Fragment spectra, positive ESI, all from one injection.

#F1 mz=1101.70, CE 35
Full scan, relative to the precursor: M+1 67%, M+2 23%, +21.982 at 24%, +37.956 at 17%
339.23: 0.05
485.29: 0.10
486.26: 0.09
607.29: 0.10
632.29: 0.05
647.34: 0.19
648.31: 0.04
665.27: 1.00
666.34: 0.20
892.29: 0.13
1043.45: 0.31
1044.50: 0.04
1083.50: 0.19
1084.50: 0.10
[M+H]+ of C60H92N8O11; a weak lead is Aureobasidin A, CCC(C)C1NC(=O)C2CCCN2C(=O)C(Cc2ccccc2)N(C)C(=O)C(Cc2ccccc2)NC(=O)C(C(C)C)N(C)C(=O)C(C(C)CC)OC(=O)C(C(C)(C)O)N(C)C(=O)C(CC(C)C)NC(=O)C(C(C)C)N(C)C1=O or something close to it. A better scan would help confirm this. Retention time: 1.0 min.
Candidates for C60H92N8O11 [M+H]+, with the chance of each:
  Aureobasidin A, CCC(C)C1NC(=O)C2CCCN2C(=O)C(Cc2ccccc2)N(C)C(=O)C(Cc2ccccc2)NC(=O)C(C(C)C)N(C)C(=O)C(C(C)CC)OC(=O)C(C(C)(C)O)N(C)C(=O)C(CC(C)C)NC(=O)C(C(C)C)N(C)C1=O 52%
  CCC(C)C1OC(=O)C(C(C)(C)O)N(C)C(=O)C(CC(C)C)NC(=O)C(C(C)C)N(C)C(=O)C(CC(C)C)NC(=O)C2CCCN2C(=O)C(Cc2ccccc2)N(C)C(=O)C(Cc2ccccc2)NC(=O)C(C(C)C)N(C)C1=O 3%
  something else 45%

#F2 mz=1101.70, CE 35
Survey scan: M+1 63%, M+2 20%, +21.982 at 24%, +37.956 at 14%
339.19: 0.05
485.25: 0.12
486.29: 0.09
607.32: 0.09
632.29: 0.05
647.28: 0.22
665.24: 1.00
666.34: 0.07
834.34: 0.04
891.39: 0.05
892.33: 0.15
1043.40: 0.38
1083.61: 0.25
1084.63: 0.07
[M+H]+ of C60H92N8O11; a weak lead is Aureobasidin A, CCC(C)C1NC(=O)C2CCCN2C(=O)C(Cc2ccccc2)N(C)C(=O)C(Cc2ccccc2)NC(=O)C(C(C)C)N(C)C(=O)C(C(C)CC)OC(=O)C(C(C)(C)O)N(C)C(=O)C(CC(C)C)NC(=O)C(C(C)C)N(C)C1=O or something close to it. A better scan would help confirm this. Retention time: 1.0 min.
Candidates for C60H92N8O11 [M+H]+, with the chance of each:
  Aureobasidin A, CCC(C)C1NC(=O)C2CCCN2C(=O)C(Cc2ccccc2)N(C)C(=O)C(Cc2ccccc2)NC(=O)C(C(C)C)N(C)C(=O)C(C(C)CC)OC(=O)C(C(C)(C)O)N(C)C(=O)C(CC(C)C)NC(=O)C(C(C)C)N(C)C1=O 52%
  CCC(C)C1OC(=O)C(C(C)(C)O)N(C)C(=O)C(CC(C)C)NC(=O)C(C(C)C)N(C)C(=O)C(CC(C)C)NC(=O)C2CCCN2C(=O)C(Cc2ccccc2)N(C)C(=O)C(Cc2ccccc2)NC(=O)C(C(C)C)N(C)C1=O 3%
  something else 45%

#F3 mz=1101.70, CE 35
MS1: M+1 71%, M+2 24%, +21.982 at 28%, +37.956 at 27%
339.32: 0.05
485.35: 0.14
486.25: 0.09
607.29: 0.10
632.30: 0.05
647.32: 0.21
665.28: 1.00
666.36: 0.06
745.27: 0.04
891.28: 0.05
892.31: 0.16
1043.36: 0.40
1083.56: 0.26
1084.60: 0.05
[M+H]+ of C60H92N8O11; a weak lead is Aureobasidin A, CCC(C)C1NC(=O)C2CCCN2C(=O)C(Cc2ccccc2)N(C)C(=O)C(Cc2ccccc2)NC(=O)C(C(C)C)N(C)C(=O)C(C(C)CC)OC(=O)C(C(C)(C)O)N(C)C(=O)C(CC(C)C)NC(=O)C(C(C)C)N(C)C1=O or something close to it. A better scan would help confirm this. Retention time: 1.0 min.
Candidates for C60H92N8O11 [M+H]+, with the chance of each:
  Aureobasidin A, CCC(C)C1NC(=O)C2CCCN2C(=O)C(Cc2ccccc2)N(C)C(=O)C(Cc2ccccc2)NC(=O)C(C(C)C)N(C)C(=O)C(C(C)CC)OC(=O)C(C(C)(C)O)N(C)C(=O)C(CC(C)C)NC(=O)C(C(C)C)N(C)C1=O 52%
  CCC(C)C1OC(=O)C(C(C)(C)O)N(C)C(=O)C(CC(C)C)NC(=O)C(C(C)C)N(C)C(=O)C(CC(C)C)NC(=O)C2CCCN2C(=O)C(Cc2ccccc2)N(C)C(=O)C(Cc2ccccc2)NC(=O)C(C(C)C)N(C)C1=O 3%
  something else 45%

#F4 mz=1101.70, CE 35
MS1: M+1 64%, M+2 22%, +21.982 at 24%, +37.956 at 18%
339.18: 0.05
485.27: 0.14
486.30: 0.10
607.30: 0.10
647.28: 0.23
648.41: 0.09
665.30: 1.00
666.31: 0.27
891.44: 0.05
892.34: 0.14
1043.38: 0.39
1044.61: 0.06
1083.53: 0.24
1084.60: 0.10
[M+H]+ of C60H92N8O11; a weak lead is Aureobasidin A, CCC(C)C1NC(=O)C2CCCN2C(=O)C(Cc2ccccc2)N(C)C(=O)C(Cc2ccccc2)NC(=O)C(C(C)C)N(C)C(=O)C(C(C)CC)OC(=O)C(C(C)(C)O)N(C)C(=O)C(CC(C)C)NC(=O)C(C(C)C)N(C)C1=O or something close to it. Retention time: 1.0 min.
Candidates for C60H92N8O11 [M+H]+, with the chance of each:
  Aureobasidin A, CCC(C)C1NC(=O)C2CCCN2C(=O)C(Cc2ccccc2)N(C)C(=O)C(Cc2ccccc2)NC(=O)C(C(C)C)N(C)C(=O)C(C(C)CC)OC(=O)C(C(C)(C)O)N(C)C(=O)C(CC(C)C)NC(=O)C(C(C)C)N(C)C1=O 56%
  something else 44%

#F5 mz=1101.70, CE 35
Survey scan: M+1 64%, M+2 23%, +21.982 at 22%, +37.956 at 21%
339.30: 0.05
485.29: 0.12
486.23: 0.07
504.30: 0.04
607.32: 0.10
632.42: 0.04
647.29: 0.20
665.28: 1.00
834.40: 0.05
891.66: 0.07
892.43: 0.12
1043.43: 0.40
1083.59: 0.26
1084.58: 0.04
[M+H]+ of C60H92N8O11; a weak lead is Aureobasidin A, CCC(C)C1NC(=O)C2CCCN2C(=O)C(Cc2ccccc2)N(C)C(=O)C(Cc2ccccc2)NC(=O)C(C(C)C)N(C)C(=O)C(C(C)CC)OC(=O)C(C(C)(C)O)N(C)C(=O)C(CC(C)C)NC(=O)C(C(C)C)N(C)C1=O or something close to it. A better scan would help confirm this. Retention time: 1.0 min.
Candidates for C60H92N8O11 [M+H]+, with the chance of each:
  Aureobasidin A, CCC(C)C1NC(=O)C2CCCN2C(=O)C(Cc2ccccc2)N(C)C(=O)C(Cc2ccccc2)NC(=O)C(C(C)C)N(C)C(=O)C(C(C)CC)OC(=O)C(C(C)(C)O)N(C)C(=O)C(CC(C)C)NC(=O)C(C(C)C)N(C)C1=O 52%
  CCC(C)C1OC(=O)C(C(C)(C)O)N(C)C(=O)C(CC(C)C)NC(=O)C(C(C)C)N(C)C(=O)C(CC(C)C)NC(=O)C2CCCN2C(=O)C(Cc2ccccc2)N(C)C(=O)C(Cc2ccccc2)NC(=O)C(C(C)C)N(C)C1=O 3%
  something else 45%

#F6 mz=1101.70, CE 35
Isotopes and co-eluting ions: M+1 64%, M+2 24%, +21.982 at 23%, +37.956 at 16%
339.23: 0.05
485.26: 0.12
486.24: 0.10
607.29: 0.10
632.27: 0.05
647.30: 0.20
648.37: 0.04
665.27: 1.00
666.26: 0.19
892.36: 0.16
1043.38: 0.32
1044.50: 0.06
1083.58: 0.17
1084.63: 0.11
[M+H]+ of C60H92N8O11; a weak lead is Aureobasidin A, CCC(C)C1NC(=O)C2CCCN2C(=O)C(Cc2ccccc2)N(C)C(=O)C(Cc2ccccc2)NC(=O)C(C(C)C)N(C)C(=O)C(C(C)CC)OC(=O)C(C(C)(C)O)N(C)C(=O)C(CC(C)C)NC(=O)C(C(C)C)N(C)C1=O or something close to it. Retention time: 1.0 min.
Candidates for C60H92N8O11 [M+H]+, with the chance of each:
  Aureobasidin A, CCC(C)C1NC(=O)C2CCCN2C(=O)C(Cc2ccccc2)N(C)C(=O)C(Cc2ccccc2)NC(=O)C(C(C)C)N(C)C(=O)C(C(C)CC)OC(=O)C(C(C)(C)O)N(C)C(=O)C(CC(C)C)NC(=O)C(C(C)C)N(C)C1=O 56%
  something else 44%

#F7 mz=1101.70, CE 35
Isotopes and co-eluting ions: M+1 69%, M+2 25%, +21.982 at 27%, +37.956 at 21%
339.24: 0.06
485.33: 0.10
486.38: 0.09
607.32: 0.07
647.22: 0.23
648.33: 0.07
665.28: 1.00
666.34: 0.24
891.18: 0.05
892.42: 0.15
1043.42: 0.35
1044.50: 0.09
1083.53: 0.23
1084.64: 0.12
[M+H]+ of C60H92N8O11; a weak lead is Aureobasidin A, CCC(C)C1NC(=O)C2CCCN2C(=O)C(Cc2ccccc2)N(C)C(=O)C(Cc2ccccc2)NC(=O)C(C(C)C)N(C)C(=O)C(C(C)CC)OC(=O)C(C(C)(C)O)N(C)C(=O)C(CC(C)C)NC(=O)C(C(C)C)N(C)C1=O or something close to it. A better scan would help confirm this. Retention time: 1.1 min.
Candidates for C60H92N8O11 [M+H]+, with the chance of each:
  Aureobasidin A, CCC(C)C1NC(=O)C2CCCN2C(=O)C(Cc2ccccc2)N(C)C(=O)C(Cc2ccccc2)NC(=O)C(C(C)C)N(C)C(=O)C(C(C)CC)OC(=O)C(C(C)(C)O)N(C)C(=O)C(CC(C)C)NC(=O)C(C(C)C)N(C)C1=O 52%
  CCC(C)C1OC(=O)C(C(C)(C)O)N(C)C(=O)C(CC(C)C)NC(=O)C(C(C)C)N(C)C(=O)C(CC(C)C)NC(=O)C2CCCN2C(=O)C(Cc2ccccc2)N(C)C(=O)C(Cc2ccccc2)NC(=O)C(C(C)C)N(C)C1=O 3%
  something else 45%

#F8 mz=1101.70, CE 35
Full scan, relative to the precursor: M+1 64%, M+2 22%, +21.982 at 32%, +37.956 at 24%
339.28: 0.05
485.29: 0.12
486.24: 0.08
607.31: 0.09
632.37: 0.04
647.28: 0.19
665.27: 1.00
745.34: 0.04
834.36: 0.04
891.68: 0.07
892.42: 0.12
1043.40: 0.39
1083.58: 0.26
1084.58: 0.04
[M+H]+ of C60H92N8O11; a weak lead is Aureobasidin A, CCC(C)C1NC(=O)C2CCCN2C(=O)C(Cc2ccccc2)N(C)C(=O)C(Cc2ccccc2)NC(=O)C(C(C)C)N(C)C(=O)C(C(C)CC)OC(=O)C(C(C)(C)O)N(C)C(=O)C(CC(C)C)NC(=O)C(C(C)C)N(C)C1=O or something close to it. A better scan would help confirm this. Retention time: 1.1 min.
Candidates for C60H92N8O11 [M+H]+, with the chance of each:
  Aureobasidin A, CCC(C)C1NC(=O)C2CCCN2C(=O)C(Cc2ccccc2)N(C)C(=O)C(Cc2ccccc2)NC(=O)C(C(C)C)N(C)C(=O)C(C(C)CC)OC(=O)C(C(C)(C)O)N(C)C(=O)C(CC(C)C)NC(=O)C(C(C)C)N(C)C1=O 52%
  CCC(C)C1OC(=O)C(C(C)(C)O)N(C)C(=O)C(CC(C)C)NC(=O)C(C(C)C)N(C)C(=O)C(CC(C)C)NC(=O)C2CCCN2C(=O)C(Cc2ccccc2)N(C)C(=O)C(Cc2ccccc2)NC(=O)C(C(C)C)N(C)C1=O 3%
  something else 45%

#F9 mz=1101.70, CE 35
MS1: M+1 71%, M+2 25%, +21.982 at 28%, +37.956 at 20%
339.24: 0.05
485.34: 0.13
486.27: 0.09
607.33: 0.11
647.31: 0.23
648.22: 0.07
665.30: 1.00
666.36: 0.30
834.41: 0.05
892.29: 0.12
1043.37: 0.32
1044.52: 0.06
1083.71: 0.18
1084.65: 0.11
[M+H]+ of C60H92N8O11; a weak lead is Aureobasidin A, CCC(C)C1NC(=O)C2CCCN2C(=O)C(Cc2ccccc2)N(C)C(=O)C(Cc2ccccc2)NC(=O)C(C(C)C)N(C)C(=O)C(C(C)CC)OC(=O)C(C(C)(C)O)N(C)C(=O)C(CC(C)C)NC(=O)C(C(C)C)N(C)C1=O or something close to it. A better scan would help confirm this. Retention time: 1.1 min.
Candidates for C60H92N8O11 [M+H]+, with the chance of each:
  Aureobasidin A, CCC(C)C1NC(=O)C2CCCN2C(=O)C(Cc2ccccc2)N(C)C(=O)C(Cc2ccccc2)NC(=O)C(C(C)C)N(C)C(=O)C(C(C)CC)OC(=O)C(C(C)(C)O)N(C)C(=O)C(CC(C)C)NC(=O)C(C(C)C)N(C)C1=O 52%
  CCC(C)C1OC(=O)C(C(C)(C)O)N(C)C(=O)C(CC(C)C)NC(=O)C(C(C)C)N(C)C(=O)C(CC(C)C)NC(=O)C2CCCN2C(=O)C(Cc2ccccc2)N(C)C(=O)C(Cc2ccccc2)NC(=O)C(C(C)C)N(C)C1=O 3%
  something else 45%

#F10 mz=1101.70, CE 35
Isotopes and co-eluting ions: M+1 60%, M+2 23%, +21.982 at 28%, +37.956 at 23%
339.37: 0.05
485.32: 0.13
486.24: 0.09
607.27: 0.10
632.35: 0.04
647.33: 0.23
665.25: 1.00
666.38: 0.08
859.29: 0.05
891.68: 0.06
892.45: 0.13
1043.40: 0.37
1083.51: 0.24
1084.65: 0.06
[M+H]+ of C60H92N8O11; a weak lead is Aureobasidin A, CCC(C)C1NC(=O)C2CCCN2C(=O)C(Cc2ccccc2)N(C)C(=O)C(Cc2ccccc2)NC(=O)C(C(C)C)N(C)C(=O)C(C(C)CC)OC(=O)C(C(C)(C)O)N(C)C(=O)C(CC(C)C)NC(=O)C(C(C)C)N(C)C1=O or something close to it. A better scan would help confirm this. Retention time: 1.1 min.
Candidates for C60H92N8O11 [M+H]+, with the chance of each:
  Aureobasidin A, CCC(C)C1NC(=O)C2CCCN2C(=O)C(Cc2ccccc2)N(C)C(=O)C(Cc2ccccc2)NC(=O)C(C(C)C)N(C)C(=O)C(C(C)CC)OC(=O)C(C(C)(C)O)N(C)C(=O)C(CC(C)C)NC(=O)C(C(C)C)N(C)C1=O 52%
  something else 48%

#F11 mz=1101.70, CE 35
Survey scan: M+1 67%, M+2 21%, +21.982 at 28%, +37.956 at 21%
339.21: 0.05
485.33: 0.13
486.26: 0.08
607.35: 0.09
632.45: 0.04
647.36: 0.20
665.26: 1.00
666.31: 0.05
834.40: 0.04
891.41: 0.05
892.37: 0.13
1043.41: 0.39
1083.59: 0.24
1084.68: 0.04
[M+H]+ of C60H92N8O11; a weak lead is Aureobasidin A, CCC(C)C1NC(=O)C2CCCN2C(=O)C(Cc2ccccc2)N(C)C(=O)C(Cc2ccccc2)NC(=O)C(C(C)C)N(C)C(=O)C(C(C)CC)OC(=O)C(C(C)(C)O)N(C)C(=O)C(CC(C)C)NC(=O)C(C(C)C)N(C)C1=O or something close to it. A better scan would help confirm this. Retention time: 1.1 min.
Candidates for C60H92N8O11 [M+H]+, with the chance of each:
  Aureobasidin A, CCC(C)C1NC(=O)C2CCCN2C(=O)C(Cc2ccccc2)N(C)C(=O)C(Cc2ccccc2)NC(=O)C(C(C)C)N(C)C(=O)C(C(C)CC)OC(=O)C(C(C)(C)O)N(C)C(=O)C(CC(C)C)NC(=O)C(C(C)C)N(C)C1=O 52%
  CCC(C)C1OC(=O)C(C(C)(C)O)N(C)C(=O)C(CC(C)C)NC(=O)C(C(C)C)N(C)C(=O)C(CC(C)C)NC(=O)C2CCCN2C(=O)C(Cc2ccccc2)N(C)C(=O)C(Cc2ccccc2)NC(=O)C(C(C)C)N(C)C1=O 9%
  CCC(C)C1NC(=O)C2CCCN2C(=O)C(Cc2ccccc2)N(C)C(=O)C(Cc2ccccc2)NC(=O)C(C(C)C)N(C)C(=O)C(C(C)CC)OC(=O)C(C(C)CO)N(C)C(=O)C(CC(C)C)NC(=O)C(C(C)C)N(C)C1=O 5%
  CCC(C)C1NC(=O)C2CCCN2C(=O)C(Cc2ccccc2)N(C)C(=O)C(Cc2ccccc2)NC(=O)C(C(C)C)N(C)C(=O)C(C(C)CC)OC(=O)C(C(O)CC)N(C)C(=O)C(CC(C)C)NC(=O)C(C(C)C)N(C)C1=O 4%
  something else 30%

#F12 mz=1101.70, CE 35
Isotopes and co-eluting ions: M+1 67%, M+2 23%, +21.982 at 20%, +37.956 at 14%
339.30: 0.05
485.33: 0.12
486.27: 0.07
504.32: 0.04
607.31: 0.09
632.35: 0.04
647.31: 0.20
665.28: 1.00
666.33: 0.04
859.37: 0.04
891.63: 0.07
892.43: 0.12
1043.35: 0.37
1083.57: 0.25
[M+H]+ of C60H92N8O11; a weak lead is Aureobasidin A, CCC(C)C1NC(=O)C2CCCN2C(=O)C(Cc2ccccc2)N(C)C(=O)C(Cc2ccccc2)NC(=O)C(C(C)C)N(C)C(=O)C(C(C)CC)OC(=O)C(C(C)(C)O)N(C)C(=O)C(CC(C)C)NC(=O)C(C(C)C)N(C)C1=O or something close to it. A better scan would help confirm this. Retention time: 1.1 min.
Candidates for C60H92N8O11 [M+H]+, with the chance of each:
  Aureobasidin A, CCC(C)C1NC(=O)C2CCCN2C(=O)C(Cc2ccccc2)N(C)C(=O)C(Cc2ccccc2)NC(=O)C(C(C)C)N(C)C(=O)C(C(C)CC)OC(=O)C(C(C)(C)O)N(C)C(=O)C(CC(C)C)NC(=O)C(C(C)C)N(C)C1=O 52%
  CCC(C)C1OC(=O)C(C(C)(C)O)N(C)C(=O)C(CC(C)C)NC(=O)C(C(C)C)N(C)C(=O)C(CC(C)C)NC(=O)C2CCCN2C(=O)C(Cc2ccccc2)N(C)C(=O)C(Cc2ccccc2)NC(=O)C(C(C)C)N(C)C1=O 9%
  CCC(C)C1NC(=O)C2CCCN2C(=O)C(Cc2ccccc2)N(C)C(=O)C(Cc2ccccc2)NC(=O)C(C(C)C)N(C)C(=O)C(C(C)CC)OC(=O)C(C(C)CO)N(C)C(=O)C(CC(C)C)NC(=O)C(C(C)C)N(C)C1=O 5%
  CCC(C)C1NC(=O)C2CCCN2C(=O)C(Cc2ccccc2)N(C)C(=O)C(Cc2ccccc2)NC(=O)C(C(C)C)N(C)C(=O)C(C(C)CC)OC(=O)C(C(O)CC)N(C)C(=O)C(CC(C)C)NC(=O)C(C(C)C)N(C)C1=O 4%
  something else 30%

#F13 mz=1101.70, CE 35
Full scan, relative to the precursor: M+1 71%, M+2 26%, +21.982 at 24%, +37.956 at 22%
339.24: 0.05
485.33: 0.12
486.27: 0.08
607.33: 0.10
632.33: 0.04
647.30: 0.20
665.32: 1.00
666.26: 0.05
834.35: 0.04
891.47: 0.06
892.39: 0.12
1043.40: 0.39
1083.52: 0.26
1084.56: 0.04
[M+H]+ of C60H92N8O11; a weak lead is Aureobasidin A, CCC(C)C1NC(=O)C2CCCN2C(=O)C(Cc2ccccc2)N(C)C(=O)C(Cc2ccccc2)NC(=O)C(C(C)C)N(C)C(=O)C(C(C)CC)OC(=O)C(C(C)(C)O)N(C)C(=O)C(CC(C)C)NC(=O)C(C(C)C)N(C)C1=O or something close to it. Retention time: 1.1 min.
Candidates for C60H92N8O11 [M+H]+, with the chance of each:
  Aureobasidin A, CCC(C)C1NC(=O)C2CCCN2C(=O)C(Cc2ccccc2)N(C)C(=O)C(Cc2ccccc2)NC(=O)C(C(C)C)N(C)C(=O)C(C(C)CC)OC(=O)C(C(C)(C)O)N(C)C(=O)C(CC(C)C)NC(=O)C(C(C)C)N(C)C1=O 56%
  something else 44%

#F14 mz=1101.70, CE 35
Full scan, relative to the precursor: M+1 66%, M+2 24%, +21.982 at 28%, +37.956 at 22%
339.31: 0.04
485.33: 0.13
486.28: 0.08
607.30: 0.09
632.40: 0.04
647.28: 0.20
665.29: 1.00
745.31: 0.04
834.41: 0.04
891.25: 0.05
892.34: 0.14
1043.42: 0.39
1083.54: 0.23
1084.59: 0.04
[M+H]+ of C60H92N8O11; a weak lead is Aureobasidin A, CCC(C)C1NC(=O)C2CCCN2C(=O)C(Cc2ccccc2)N(C)C(=O)C(Cc2ccccc2)NC(=O)C(C(C)C)N(C)C(=O)C(C(C)CC)OC(=O)C(C(C)(C)O)N(C)C(=O)C(CC(C)C)NC(=O)C(C(C)C)N(C)C1=O or something close to it. A better scan would help confirm this. Retention time: 1.2 min.
Candidates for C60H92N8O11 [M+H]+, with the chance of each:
  Aureobasidin A, CCC(C)C1NC(=O)C2CCCN2C(=O)C(Cc2ccccc2)N(C)C(=O)C(Cc2ccccc2)NC(=O)C(C(C)C)N(C)C(=O)C(C(C)CC)OC(=O)C(C(C)(C)O)N(C)C(=O)C(CC(C)C)NC(=O)C(C(C)C)N(C)C1=O 52%
  CCC(C)C1OC(=O)C(C(C)(C)O)N(C)C(=O)C(CC(C)C)NC(=O)C(C(C)C)N(C)C(=O)C(CC(C)C)NC(=O)C2CCCN2C(=O)C(Cc2ccccc2)N(C)C(=O)C(Cc2ccccc2)NC(=O)C(C(C)C)N(C)C1=O 9%
  CCC(C)C1NC(=O)C2CCCN2C(=O)C(Cc2ccccc2)N(C)C(=O)C(Cc2ccccc2)NC(=O)C(C(C)C)N(C)C(=O)C(C(C)CC)OC(=O)C(C(C)CO)N(C)C(=O)C(CC(C)C)NC(=O)C(C(C)C)N(C)C1=O 5%
  CCC(C)C1NC(=O)C2CCCN2C(=O)C(Cc2ccccc2)N(C)C(=O)C(Cc2ccccc2)NC(=O)C(C(C)C)N(C)C(=O)C(C(C)CC)OC(=O)C(C(O)CC)N(C)C(=O)C(CC(C)C)NC(=O)C(C(C)C)N(C)C1=O 4%
  something else 30%

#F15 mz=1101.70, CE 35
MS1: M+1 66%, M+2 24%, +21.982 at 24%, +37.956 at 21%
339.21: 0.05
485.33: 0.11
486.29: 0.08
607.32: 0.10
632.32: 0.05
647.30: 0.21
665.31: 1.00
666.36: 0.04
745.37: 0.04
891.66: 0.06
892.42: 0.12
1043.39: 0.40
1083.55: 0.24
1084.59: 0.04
[M+H]+ of C60H92N8O11; a weak lead is Aureobasidin A, CCC(C)C1NC(=O)C2CCCN2C(=O)C(Cc2ccccc2)N(C)C(=O)C(Cc2ccccc2)NC(=O)C(C(C)C)N(C)C(=O)C(C(C)CC)OC(=O)C(C(C)(C)O)N(C)C(=O)C(CC(C)C)NC(=O)C(C(C)C)N(C)C1=O or something close to it. A better scan would help confirm this. Retention time: 1.2 min.
Candidates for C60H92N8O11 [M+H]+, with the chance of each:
  Aureobasidin A, CCC(C)C1NC(=O)C2CCCN2C(=O)C(Cc2ccccc2)N(C)C(=O)C(Cc2ccccc2)NC(=O)C(C(C)C)N(C)C(=O)C(C(C)CC)OC(=O)C(C(C)(C)O)N(C)C(=O)C(CC(C)C)NC(=O)C(C(C)C)N(C)C1=O 52%
  CCC(C)C1OC(=O)C(C(C)(C)O)N(C)C(=O)C(CC(C)C)NC(=O)C(C(C)C)N(C)C(=O)C(CC(C)C)NC(=O)C2CCCN2C(=O)C(Cc2ccccc2)N(C)C(=O)C(Cc2ccccc2)NC(=O)C(C(C)C)N(C)C1=O 9%
  CCC(C)C1NC(=O)C2CCCN2C(=O)C(Cc2ccccc2)N(C)C(=O)C(Cc2ccccc2)NC(=O)C(C(C)C)N(C)C(=O)C(C(C)CC)OC(=O)C(C(C)CO)N(C)C(=O)C(CC(C)C)NC(=O)C(C(C)C)N(C)C1=O 5%
  CCC(C)C1NC(=O)C2CCCN2C(=O)C(Cc2ccccc2)N(C)C(=O)C(Cc2ccccc2)NC(=O)C(C(C)C)N(C)C(=O)C(C(C)CC)OC(=O)C(C(O)CC)N(C)C(=O)C(CC(C)C)NC(=O)C(C(C)C)N(C)C1=O 4%
  something else 30%

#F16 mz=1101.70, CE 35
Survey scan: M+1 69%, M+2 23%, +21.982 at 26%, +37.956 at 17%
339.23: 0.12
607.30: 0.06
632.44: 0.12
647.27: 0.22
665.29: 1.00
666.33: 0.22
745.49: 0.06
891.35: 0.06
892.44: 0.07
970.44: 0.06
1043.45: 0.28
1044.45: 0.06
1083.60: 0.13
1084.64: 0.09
[M+H]+ of C60H92N8O11; a weak lead is Aureobasidin A, CCC(C)C1NC(=O)C2CCCN2C(=O)C(Cc2ccccc2)N(C)C(=O)C(Cc2ccccc2)NC(=O)C(C(C)C)N(C)C(=O)C(C(C)CC)OC(=O)C(C(C)(C)O)N(C)C(=O)C(CC(C)C)NC(=O)C(C(C)C)N(C)C1=O or something close to it. Retention time: 1.2 min.
Candidates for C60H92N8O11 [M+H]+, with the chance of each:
  Aureobasidin A, CCC(C)C1NC(=O)C2CCCN2C(=O)C(Cc2ccccc2)N(C)C(=O)C(Cc2ccccc2)NC(=O)C(C(C)C)N(C)C(=O)C(C(C)CC)OC(=O)C(C(C)(C)O)N(C)C(=O)C(CC(C)C)NC(=O)C(C(C)C)N(C)C1=O 56%
  something else 44%

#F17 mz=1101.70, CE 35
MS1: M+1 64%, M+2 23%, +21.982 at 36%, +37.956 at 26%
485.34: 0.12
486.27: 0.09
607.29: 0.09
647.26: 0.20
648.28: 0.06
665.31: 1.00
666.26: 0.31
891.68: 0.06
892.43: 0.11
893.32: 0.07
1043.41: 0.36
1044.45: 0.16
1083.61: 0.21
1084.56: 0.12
[M+H]+ of C60H92N8O11; a weak lead is Aureobasidin A, CCC(C)C1NC(=O)C2CCCN2C(=O)C(Cc2ccccc2)N(C)C(=O)C(Cc2ccccc2)NC(=O)C(C(C)C)N(C)C(=O)C(C(C)CC)OC(=O)C(C(C)(C)O)N(C)C(=O)C(CC(C)C)NC(=O)C(C(C)C)N(C)C1=O or something close to it. A better scan would help confirm this. Retention time: 1.2 min.
Candidates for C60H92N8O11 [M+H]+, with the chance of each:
  Aureobasidin A, CCC(C)C1NC(=O)C2CCCN2C(=O)C(Cc2ccccc2)N(C)C(=O)C(Cc2ccccc2)NC(=O)C(C(C)C)N(C)C(=O)C(C(C)CC)OC(=O)C(C(C)(C)O)N(C)C(=O)C(CC(C)C)NC(=O)C(C(C)C)N(C)C1=O 52%
  CCC(C)C1OC(=O)C(C(C)(C)O)N(C)C(=O)C(CC(C)C)NC(=O)C(C(C)C)N(C)C(=O)C(CC(C)C)NC(=O)C2CCCN2C(=O)C(Cc2ccccc2)N(C)C(=O)C(Cc2ccccc2)NC(=O)C(C(C)C)N(C)C1=O 9%
  CCC(C)C1NC(=O)C2CCCN2C(=O)C(Cc2ccccc2)N(C)C(=O)C(Cc2ccccc2)NC(=O)C(C(C)C)N(C)C(=O)C(C(C)CC)OC(=O)C(C(C)CO)N(C)C(=O)C(CC(C)C)NC(=O)C(C(C)C)N(C)C1=O 5%
  CCC(C)C1NC(=O)C2CCCN2C(=O)C(Cc2ccccc2)N(C)C(=O)C(Cc2ccccc2)NC(=O)C(C(C)C)N(C)C(=O)C(C(C)CC)OC(=O)C(C(O)CC)N(C)C(=O)C(CC(C)C)NC(=O)C(C(C)C)N(C)C1=O 4%
  something else 30%

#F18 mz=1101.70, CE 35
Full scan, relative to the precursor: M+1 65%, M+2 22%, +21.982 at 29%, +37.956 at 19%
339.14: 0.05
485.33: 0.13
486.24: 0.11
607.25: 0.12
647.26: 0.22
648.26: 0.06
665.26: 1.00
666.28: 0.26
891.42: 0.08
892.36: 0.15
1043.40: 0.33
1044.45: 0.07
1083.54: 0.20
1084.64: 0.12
[M+H]+ of C60H92N8O11; a weak lead is Aureobasidin A, CCC(C)C1NC(=O)C2CCCN2C(=O)C(Cc2ccccc2)N(C)C(=O)C(Cc2ccccc2)NC(=O)C(C(C)C)N(C)C(=O)C(C(C)CC)OC(=O)C(C(C)(C)O)N(C)C(=O)C(CC(C)C)NC(=O)C(C(C)C)N(C)C1=O or something close to it. A better scan would help confirm this. Retention time: 1.2 min.
Candidates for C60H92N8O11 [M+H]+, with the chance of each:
  Aureobasidin A, CCC(C)C1NC(=O)C2CCCN2C(=O)C(Cc2ccccc2)N(C)C(=O)C(Cc2ccccc2)NC(=O)C(C(C)C)N(C)C(=O)C(C(C)CC)OC(=O)C(C(C)(C)O)N(C)C(=O)C(CC(C)C)NC(=O)C(C(C)C)N(C)C1=O 52%
  CCC(C)C1OC(=O)C(C(C)(C)O)N(C)C(=O)C(CC(C)C)NC(=O)C(C(C)C)N(C)C(=O)C(CC(C)C)NC(=O)C2CCCN2C(=O)C(Cc2ccccc2)N(C)C(=O)C(Cc2ccccc2)NC(=O)C(C(C)C)N(C)C1=O 9%
  CCC(C)C1NC(=O)C2CCCN2C(=O)C(Cc2ccccc2)N(C)C(=O)C(Cc2ccccc2)NC(=O)C(C(C)C)N(C)C(=O)C(C(C)CC)OC(=O)C(C(C)CO)N(C)C(=O)C(CC(C)C)NC(=O)C(C(C)C)N(C)C1=O 5%
  CCC(C)C1NC(=O)C2CCCN2C(=O)C(Cc2ccccc2)N(C)C(=O)C(Cc2ccccc2)NC(=O)C(C(C)C)N(C)C(=O)C(C(C)CC)OC(=O)C(C(O)CC)N(C)C(=O)C(CC(C)C)NC(=O)C(C(C)C)N(C)C1=O 4%
  something else 30%

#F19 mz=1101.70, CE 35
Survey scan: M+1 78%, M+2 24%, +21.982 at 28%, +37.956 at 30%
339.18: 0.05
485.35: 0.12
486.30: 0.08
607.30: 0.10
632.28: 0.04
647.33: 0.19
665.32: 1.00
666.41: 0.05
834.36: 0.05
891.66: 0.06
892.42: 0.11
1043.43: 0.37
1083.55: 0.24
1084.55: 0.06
[M+H]+ of C60H92N8O11; a weak lead is Aureobasidin A, CCC(C)C1NC(=O)C2CCCN2C(=O)C(Cc2ccccc2)N(C)C(=O)C(Cc2ccccc2)NC(=O)C(C(C)C)N(C)C(=O)C(C(C)CC)OC(=O)C(C(C)(C)O)N(C)C(=O)C(CC(C)C)NC(=O)C(C(C)C)N(C)C1=O or something close to it. Retention time: 1.3 min.
Candidates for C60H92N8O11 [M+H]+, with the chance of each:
  Aureobasidin A, CCC(C)C1NC(=O)C2CCCN2C(=O)C(Cc2ccccc2)N(C)C(=O)C(Cc2ccccc2)NC(=O)C(C(C)C)N(C)C(=O)C(C(C)CC)OC(=O)C(C(C)(C)O)N(C)C(=O)C(CC(C)C)NC(=O)C(C(C)C)N(C)C1=O 56%
  something else 44%

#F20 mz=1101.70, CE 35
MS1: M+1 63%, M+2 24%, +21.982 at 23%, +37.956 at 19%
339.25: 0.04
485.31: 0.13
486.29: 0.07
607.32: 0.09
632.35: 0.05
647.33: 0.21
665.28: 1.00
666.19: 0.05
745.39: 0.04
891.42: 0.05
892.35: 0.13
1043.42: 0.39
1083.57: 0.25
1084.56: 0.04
[M+H]+ of C60H92N8O11; a weak lead is Aureobasidin A, CCC(C)C1NC(=O)C2CCCN2C(=O)C(Cc2ccccc2)N(C)C(=O)C(Cc2ccccc2)NC(=O)C(C(C)C)N(C)C(=O)C(C(C)CC)OC(=O)C(C(C)(C)O)N(C)C(=O)C(CC(C)C)NC(=O)C(C(C)C)N(C)C1=O or something close to it. A better scan would help confirm this. Retention time: 1.3 min.
Candidates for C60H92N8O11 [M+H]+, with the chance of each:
  Aureobasidin A, CCC(C)C1NC(=O)C2CCCN2C(=O)C(Cc2ccccc2)N(C)C(=O)C(Cc2ccccc2)NC(=O)C(C(C)C)N(C)C(=O)C(C(C)CC)OC(=O)C(C(C)(C)O)N(C)C(=O)C(CC(C)C)NC(=O)C(C(C)C)N(C)C1=O 52%
  CCC(C)C1OC(=O)C(C(C)(C)O)N(C)C(=O)C(CC(C)C)NC(=O)C(C(C)C)N(C)C(=O)C(CC(C)C)NC(=O)C2CCCN2C(=O)C(Cc2ccccc2)N(C)C(=O)C(Cc2ccccc2)NC(=O)C(C(C)C)N(C)C1=O 9%
  CCC(C)C1NC(=O)C2CCCN2C(=O)C(Cc2ccccc2)N(C)C(=O)C(Cc2ccccc2)NC(=O)C(C(C)C)N(C)C(=O)C(C(C)CC)OC(=O)C(C(C)CO)N(C)C(=O)C(CC(C)C)NC(=O)C(C(C)C)N(C)C1=O 5%
  CCC(C)C1NC(=O)C2CCCN2C(=O)C(Cc2ccccc2)N(C)C(=O)C(Cc2ccccc2)NC(=O)C(C(C)C)N(C)C(=O)C(C(C)CC)OC(=O)C(C(O)CC)N(C)C(=O)C(CC(C)C)NC(=O)C(C(C)C)N(C)C1=O 4%
  something else 30%

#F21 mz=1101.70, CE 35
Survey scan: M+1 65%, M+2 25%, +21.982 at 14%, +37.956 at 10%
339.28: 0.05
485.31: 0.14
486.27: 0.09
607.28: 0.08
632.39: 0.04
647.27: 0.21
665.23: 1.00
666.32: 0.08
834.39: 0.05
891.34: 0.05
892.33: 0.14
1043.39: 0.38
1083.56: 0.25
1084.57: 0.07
[M+H]+ of C60H92N8O11; a weak lead is Aureobasidin A, CCC(C)C1NC(=O)C2CCCN2C(=O)C(Cc2ccccc2)N(C)C(=O)C(Cc2ccccc2)NC(=O)C(C(C)C)N(C)C(=O)C(C(C)CC)OC(=O)C(C(C)(C)O)N(C)C(=O)C(CC(C)C)NC(=O)C(C(C)C)N(C)C1=O or something close to it. Retention time: 1.3 min.
Candidates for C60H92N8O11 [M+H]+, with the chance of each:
  Aureobasidin A, CCC(C)C1NC(=O)C2CCCN2C(=O)C(Cc2ccccc2)N(C)C(=O)C(Cc2ccccc2)NC(=O)C(C(C)C)N(C)C(=O)C(C(C)CC)OC(=O)C(C(C)(C)O)N(C)C(=O)C(CC(C)C)NC(=O)C(C(C)C)N(C)C1=O 56%
  something else 44%

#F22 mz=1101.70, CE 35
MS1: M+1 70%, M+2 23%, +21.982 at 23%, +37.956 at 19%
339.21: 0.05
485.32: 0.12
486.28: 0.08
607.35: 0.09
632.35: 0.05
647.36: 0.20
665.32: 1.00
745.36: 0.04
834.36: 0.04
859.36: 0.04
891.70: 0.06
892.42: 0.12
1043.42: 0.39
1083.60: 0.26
[M+H]+ of C60H92N8O11; a weak lead is Aureobasidin A, CCC(C)C1NC(=O)C2CCCN2C(=O)C(Cc2ccccc2)N(C)C(=O)C(Cc2ccccc2)NC(=O)C(C(C)C)N(C)C(=O)C(C(C)CC)OC(=O)C(C(C)(C)O)N(C)C(=O)C(CC(C)C)NC(=O)C(C(C)C)N(C)C1=O or something close to it. Retention time: 1.3 min.
Candidates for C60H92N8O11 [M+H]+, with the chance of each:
  Aureobasidin A, CCC(C)C1NC(=O)C2CCCN2C(=O)C(Cc2ccccc2)N(C)C(=O)C(Cc2ccccc2)NC(=O)C(C(C)C)N(C)C(=O)C(C(C)CC)OC(=O)C(C(C)(C)O)N(C)C(=O)C(CC(C)C)NC(=O)C(C(C)C)N(C)C1=O 56%
  CCC(C)C1OC(=O)C(C(C)(C)O)N(C)C(=O)C(CC(C)C)NC(=O)C(C(C)C)N(C)C(=O)C(CC(C)C)NC(=O)C2CCCN2C(=O)C(Cc2ccccc2)N(C)C(=O)C(Cc2ccccc2)NC(=O)C(C(C)C)N(C)C1=O 11%
  CCC(C)C1NC(=O)C2CCCN2C(=O)C(Cc2ccccc2)N(C)C(=O)C(Cc2ccccc2)NC(=O)C(C(C)C)N(C)C(=O)C(C(C)CC)OC(=O)C(C(C)CO)N(C)C(=O)C(CC(C)C)NC(=O)C(C(C)C)N(C)C1=O 6%
  CCC(C)C1NC(=O)C2CCCN2C(=O)C(Cc2ccccc2)N(C)C(=O)C(Cc2ccccc2)NC(=O)C(C(C)C)N(C)C(=O)C(C(C)CC)OC(=O)C(C(O)CC)N(C)C(=O)C(CC(C)C)NC(=O)C(C(C)C)N(C)C1=O 5%
  something else 22%

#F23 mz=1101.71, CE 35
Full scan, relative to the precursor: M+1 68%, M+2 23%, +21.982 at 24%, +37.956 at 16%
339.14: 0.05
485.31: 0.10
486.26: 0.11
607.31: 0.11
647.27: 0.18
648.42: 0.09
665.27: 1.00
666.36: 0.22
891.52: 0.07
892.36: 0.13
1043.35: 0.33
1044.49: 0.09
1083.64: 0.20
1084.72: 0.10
[M+H]+ of C60H92N8O11; a weak lead is Aureobasidin A, CCC(C)C1NC(=O)C2CCCN2C(=O)C(Cc2ccccc2)N(C)C(=O)C(Cc2ccccc2)NC(=O)C(C(C)C)N(C)C(=O)C(C(C)CC)OC(=O)C(C(C)(C)O)N(C)C(=O)C(CC(C)C)NC(=O)C(C(C)C)N(C)C1=O or something close to it. A better scan would help confirm this. Retention time: 1.3 min.
Candidates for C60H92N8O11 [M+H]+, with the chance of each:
  Aureobasidin A, CCC(C)C1NC(=O)C2CCCN2C(=O)C(Cc2ccccc2)N(C)C(=O)C(Cc2ccccc2)NC(=O)C(C(C)C)N(C)C(=O)C(C(C)CC)OC(=O)C(C(C)(C)O)N(C)C(=O)C(CC(C)C)NC(=O)C(C(C)C)N(C)C1=O 52%
  CCC(C)C1OC(=O)C(C(C)(C)O)N(C)C(=O)C(CC(C)C)NC(=O)C(C(C)C)N(C)C(=O)C(CC(C)C)NC(=O)C2CCCN2C(=O)C(Cc2ccccc2)N(C)C(=O)C(Cc2ccccc2)NC(=O)C(C(C)C)N(C)C1=O 9%
  CCC(C)C1NC(=O)C2CCCN2C(=O)C(Cc2ccccc2)N(C)C(=O)C(Cc2ccccc2)NC(=O)C(C(C)C)N(C)C(=O)C(C(C)CC)OC(=O)C(C(C)CO)N(C)C(=O)C(CC(C)C)NC(=O)C(C(C)C)N(C)C1=O 5%
  CCC(C)C1NC(=O)C2CCCN2C(=O)C(Cc2ccccc2)N(C)C(=O)C(Cc2ccccc2)NC(=O)C(C(C)C)N(C)C(=O)C(C(C)CC)OC(=O)C(C(O)CC)N(C)C(=O)C(CC(C)C)NC(=O)C(C(C)C)N(C)C1=O 4%
  something else 30%

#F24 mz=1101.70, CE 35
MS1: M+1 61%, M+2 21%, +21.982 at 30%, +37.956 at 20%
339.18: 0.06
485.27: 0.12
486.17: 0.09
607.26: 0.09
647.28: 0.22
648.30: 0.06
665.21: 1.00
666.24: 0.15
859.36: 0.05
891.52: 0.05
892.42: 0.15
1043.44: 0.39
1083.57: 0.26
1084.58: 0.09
[M+H]+ of C60H92N8O11; a weak lead is Aureobasidin A, CCC(C)C1NC(=O)C2CCCN2C(=O)C(Cc2ccccc2)N(C)C(=O)C(Cc2ccccc2)NC(=O)C(C(C)C)N(C)C(=O)C(C(C)CC)OC(=O)C(C(C)(C)O)N(C)C(=O)C(CC(C)C)NC(=O)C(C(C)C)N(C)C1=O or something close to it. A better scan would help confirm this. Retention time: 1.3 min.
Candidates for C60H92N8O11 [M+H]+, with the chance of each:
  Aureobasidin A, CCC(C)C1NC(=O)C2CCCN2C(=O)C(Cc2ccccc2)N(C)C(=O)C(Cc2ccccc2)NC(=O)C(C(C)C)N(C)C(=O)C(C(C)CC)OC(=O)C(C(C)(C)O)N(C)C(=O)C(CC(C)C)NC(=O)C(C(C)C)N(C)C1=O 52%
  CCC(C)C1OC(=O)C(C(C)(C)O)N(C)C(=O)C(CC(C)C)NC(=O)C(C(C)C)N(C)C(=O)C(CC(C)C)NC(=O)C2CCCN2C(=O)C(Cc2ccccc2)N(C)C(=O)C(Cc2ccccc2)NC(=O)C(C(C)C)N(C)C1=O 9%
  CCC(C)C1NC(=O)C2CCCN2C(=O)C(Cc2ccccc2)N(C)C(=O)C(Cc2ccccc2)NC(=O)C(C(C)C)N(C)C(=O)C(C(C)CC)OC(=O)C(C(C)CO)N(C)C(=O)C(CC(C)C)NC(=O)C(C(C)C)N(C)C1=O 5%
  CCC(C)C1NC(=O)C2CCCN2C(=O)C(Cc2ccccc2)N(C)C(=O)C(Cc2ccccc2)NC(=O)C(C(C)C)N(C)C(=O)C(C(C)CC)OC(=O)C(C(O)CC)N(C)C(=O)C(CC(C)C)NC(=O)C(C(C)C)N(C)C1=O 4%
  something else 30%

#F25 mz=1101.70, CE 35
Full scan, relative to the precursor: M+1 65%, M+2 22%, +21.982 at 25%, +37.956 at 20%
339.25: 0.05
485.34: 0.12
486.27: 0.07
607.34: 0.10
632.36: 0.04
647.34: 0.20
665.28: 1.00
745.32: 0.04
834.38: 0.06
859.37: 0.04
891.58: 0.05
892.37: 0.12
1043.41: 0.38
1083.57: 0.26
[M+H]+ of C60H92N8O11; a weak lead is Aureobasidin A, CCC(C)C1NC(=O)C2CCCN2C(=O)C(Cc2ccccc2)N(C)C(=O)C(Cc2ccccc2)NC(=O)C(C(C)C)N(C)C(=O)C(C(C)CC)OC(=O)C(C(C)(C)O)N(C)C(=O)C(CC(C)C)NC(=O)C(C(C)C)N(C)C1=O or something close to it. A better scan would help confirm this. Retention time: 1.4 min.
Candidates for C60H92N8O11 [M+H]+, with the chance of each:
  Aureobasidin A, CCC(C)C1NC(=O)C2CCCN2C(=O)C(Cc2ccccc2)N(C)C(=O)C(Cc2ccccc2)NC(=O)C(C(C)C)N(C)C(=O)C(C(C)CC)OC(=O)C(C(C)(C)O)N(C)C(=O)C(CC(C)C)NC(=O)C(C(C)C)N(C)C1=O 52%
  CCC(C)C1OC(=O)C(C(C)(C)O)N(C)C(=O)C(CC(C)C)NC(=O)C(C(C)C)N(C)C(=O)C(CC(C)C)NC(=O)C2CCCN2C(=O)C(Cc2ccccc2)N(C)C(=O)C(Cc2ccccc2)NC(=O)C(C(C)C)N(C)C1=O 9%
  CCC(C)C1NC(=O)C2CCCN2C(=O)C(Cc2ccccc2)N(C)C(=O)C(Cc2ccccc2)NC(=O)C(C(C)C)N(C)C(=O)C(C(C)CC)OC(=O)C(C(C)CO)N(C)C(=O)C(CC(C)C)NC(=O)C(C(C)C)N(C)C1=O 5%
  CCC(C)C1NC(=O)C2CCCN2C(=O)C(Cc2ccccc2)N(C)C(=O)C(Cc2ccccc2)NC(=O)C(C(C)C)N(C)C(=O)C(C(C)CC)OC(=O)C(C(O)CC)N(C)C(=O)C(CC(C)C)NC(=O)C(C(C)C)N(C)C1=O 4%
  something else 30%

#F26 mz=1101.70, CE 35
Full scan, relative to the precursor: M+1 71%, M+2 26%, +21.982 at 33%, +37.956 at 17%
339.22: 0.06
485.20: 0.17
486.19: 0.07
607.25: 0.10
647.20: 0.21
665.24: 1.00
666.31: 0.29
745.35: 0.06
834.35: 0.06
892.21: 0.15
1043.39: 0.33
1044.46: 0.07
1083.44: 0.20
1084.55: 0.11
[M+H]+ of C60H92N8O11; a weak lead is Aureobasidin A, CCC(C)C1NC(=O)C2CCCN2C(=O)C(Cc2ccccc2)N(C)C(=O)C(Cc2ccccc2)NC(=O)C(C(C)C)N(C)C(=O)C(C(C)CC)OC(=O)C(C(C)(C)O)N(C)C(=O)C(CC(C)C)NC(=O)C(C(C)C)N(C)C1=O or something close to it. A better scan would help confirm this. Retention time: 1.4 min.
Candidates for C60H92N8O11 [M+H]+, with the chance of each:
  Aureobasidin A, CCC(C)C1NC(=O)C2CCCN2C(=O)C(Cc2ccccc2)N(C)C(=O)C(Cc2ccccc2)NC(=O)C(C(C)C)N(C)C(=O)C(C(C)CC)OC(=O)C(C(C)(C)O)N(C)C(=O)C(CC(C)C)NC(=O)C(C(C)C)N(C)C1=O 52%
  something else 48%

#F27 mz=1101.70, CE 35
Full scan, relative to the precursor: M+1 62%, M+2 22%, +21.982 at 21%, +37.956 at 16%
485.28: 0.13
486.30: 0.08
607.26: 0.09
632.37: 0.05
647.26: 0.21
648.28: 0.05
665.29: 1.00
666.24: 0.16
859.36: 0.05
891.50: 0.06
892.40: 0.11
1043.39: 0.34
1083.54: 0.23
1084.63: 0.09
[M+H]+ of C60H92N8O11; a weak lead is Aureobasidin A, CCC(C)C1NC(=O)C2CCCN2C(=O)C(Cc2ccccc2)N(C)C(=O)C(Cc2ccccc2)NC(=O)C(C(C)C)N(C)C(=O)C(C(C)CC)OC(=O)C(C(C)(C)O)N(C)C(=O)C(CC(C)C)NC(=O)C(C(C)C)N(C)C1=O or something close to it. A better scan would help confirm this. Retention time: 1.4 min.
Candidates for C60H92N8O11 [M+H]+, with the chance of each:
  Aureobasidin A, CCC(C)C1NC(=O)C2CCCN2C(=O)C(Cc2ccccc2)N(C)C(=O)C(Cc2ccccc2)NC(=O)C(C(C)C)N(C)C(=O)C(C(C)CC)OC(=O)C(C(C)(C)O)N(C)C(=O)C(CC(C)C)NC(=O)C(C(C)C)N(C)C1=O 52%
  CCC(C)C1OC(=O)C(C(C)(C)O)N(C)C(=O)C(CC(C)C)NC(=O)C(C(C)C)N(C)C(=O)C(CC(C)C)NC(=O)C2CCCN2C(=O)C(Cc2ccccc2)N(C)C(=O)C(Cc2ccccc2)NC(=O)C(C(C)C)N(C)C1=O 9%
  CCC(C)C1NC(=O)C2CCCN2C(=O)C(Cc2ccccc2)N(C)C(=O)C(Cc2ccccc2)NC(=O)C(C(C)C)N(C)C(=O)C(C(C)CC)OC(=O)C(C(C)CO)N(C)C(=O)C(CC(C)C)NC(=O)C(C(C)C)N(C)C1=O 5%
  CCC(C)C1NC(=O)C2CCCN2C(=O)C(Cc2ccccc2)N(C)C(=O)C(Cc2ccccc2)NC(=O)C(C(C)C)N(C)C(=O)C(C(C)CC)OC(=O)C(C(O)CC)N(C)C(=O)C(CC(C)C)NC(=O)C(C(C)C)N(C)C1=O 4%
  something else 30%

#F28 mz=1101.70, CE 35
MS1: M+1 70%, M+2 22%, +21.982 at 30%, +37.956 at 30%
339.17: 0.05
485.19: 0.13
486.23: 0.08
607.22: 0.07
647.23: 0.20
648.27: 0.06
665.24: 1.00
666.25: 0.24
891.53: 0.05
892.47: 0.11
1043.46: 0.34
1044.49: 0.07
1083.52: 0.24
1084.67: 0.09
[M+H]+ of C60H92N8O11; a weak lead is Aureobasidin A, CCC(C)C1NC(=O)C2CCCN2C(=O)C(Cc2ccccc2)N(C)C(=O)C(Cc2ccccc2)NC(=O)C(C(C)C)N(C)C(=O)C(C(C)CC)OC(=O)C(C(C)(C)O)N(C)C(=O)C(CC(C)C)NC(=O)C(C(C)C)N(C)C1=O or something close to it. A better scan would help confirm this. Retention time: 1.4 min.
Candidates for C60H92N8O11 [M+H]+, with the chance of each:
  Aureobasidin A, CCC(C)C1NC(=O)C2CCCN2C(=O)C(Cc2ccccc2)N(C)C(=O)C(Cc2ccccc2)NC(=O)C(C(C)C)N(C)C(=O)C(C(C)CC)OC(=O)C(C(C)(C)O)N(C)C(=O)C(CC(C)C)NC(=O)C(C(C)C)N(C)C1=O 52%
  something else 48%

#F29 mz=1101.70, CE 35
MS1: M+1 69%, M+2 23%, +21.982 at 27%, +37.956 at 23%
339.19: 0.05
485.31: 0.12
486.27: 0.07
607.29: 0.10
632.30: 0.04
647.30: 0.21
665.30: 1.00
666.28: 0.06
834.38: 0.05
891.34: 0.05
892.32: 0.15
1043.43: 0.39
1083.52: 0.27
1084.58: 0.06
[M+H]+ of C60H92N8O11; a weak lead is Aureobasidin A, CCC(C)C1NC(=O)C2CCCN2C(=O)C(Cc2ccccc2)N(C)C(=O)C(Cc2ccccc2)NC(=O)C(C(C)C)N(C)C(=O)C(C(C)CC)OC(=O)C(C(C)(C)O)N(C)C(=O)C(CC(C)C)NC(=O)C(C(C)C)N(C)C1=O or something close to it. A better scan would help confirm this. Retention time: 1.4 min.
Candidates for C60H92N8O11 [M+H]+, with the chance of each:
  Aureobasidin A, CCC(C)C1NC(=O)C2CCCN2C(=O)C(Cc2ccccc2)N(C)C(=O)C(Cc2ccccc2)NC(=O)C(C(C)C)N(C)C(=O)C(C(C)CC)OC(=O)C(C(C)(C)O)N(C)C(=O)C(CC(C)C)NC(=O)C(C(C)C)N(C)C1=O 52%
  CCC(C)C1OC(=O)C(C(C)(C)O)N(C)C(=O)C(CC(C)C)NC(=O)C(C(C)C)N(C)C(=O)C(CC(C)C)NC(=O)C2CCCN2C(=O)C(Cc2ccccc2)N(C)C(=O)C(Cc2ccccc2)NC(=O)C(C(C)C)N(C)C1=O 9%
  CCC(C)C1NC(=O)C2CCCN2C(=O)C(Cc2ccccc2)N(C)C(=O)C(Cc2ccccc2)NC(=O)C(C(C)C)N(C)C(=O)C(C(C)CC)OC(=O)C(C(C)CO)N(C)C(=O)C(CC(C)C)NC(=O)C(C(C)C)N(C)C1=O 5%
  CCC(C)C1NC(=O)C2CCCN2C(=O)C(Cc2ccccc2)N(C)C(=O)C(Cc2ccccc2)NC(=O)C(C(C)C)N(C)C(=O)C(C(C)CC)OC(=O)C(C(O)CC)N(C)C(=O)C(CC(C)C)NC(=O)C(C(C)C)N(C)C1=O 4%
  something else 30%

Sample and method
Listed for the study as a whole: Arabidopsis thaliana, blank sample
Instrument: LTQ-FT (Thermo Fisher Scientific)
Run details: tissue: leaf; organism: Arabidopsis thaliana; ecotype: Col-0
Project: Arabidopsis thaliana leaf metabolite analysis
